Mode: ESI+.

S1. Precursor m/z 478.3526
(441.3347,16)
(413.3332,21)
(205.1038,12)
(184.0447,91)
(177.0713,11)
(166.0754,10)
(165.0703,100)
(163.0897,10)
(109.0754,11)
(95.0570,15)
Small ions: 165.0703 C13H9+, 109.0754 C6H9N2+. It comes off at 435 s.

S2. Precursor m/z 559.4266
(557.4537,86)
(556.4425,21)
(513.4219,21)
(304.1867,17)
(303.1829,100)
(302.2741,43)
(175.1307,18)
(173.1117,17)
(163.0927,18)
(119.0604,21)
Small ions: 119.0604 C7H7N2+. It comes off at 634 s.

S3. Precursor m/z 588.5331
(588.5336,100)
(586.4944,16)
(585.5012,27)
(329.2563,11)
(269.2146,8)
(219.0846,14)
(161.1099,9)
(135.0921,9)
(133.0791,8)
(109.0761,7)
Small ions: 135.0921 C8H11N2+, 109.0761 C6H9N2+. It comes off at 678 s.

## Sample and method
Sample origin: Sarcophyton glaucum
Mass spectrometer: maXis
Preparation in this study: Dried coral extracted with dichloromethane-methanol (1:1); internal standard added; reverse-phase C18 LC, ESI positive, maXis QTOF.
Material: soft coral tissue, dried
Method: C18 reverse phase, ESI positive, maXis
Genotype: clade D
Extract: dichloromethane-methanol (1:1)
Latitude and longitude as deposited: 7.08 N, 134.26 E
Project: Sarcophyton coral samples from Palau
Keywords: coral
Accession: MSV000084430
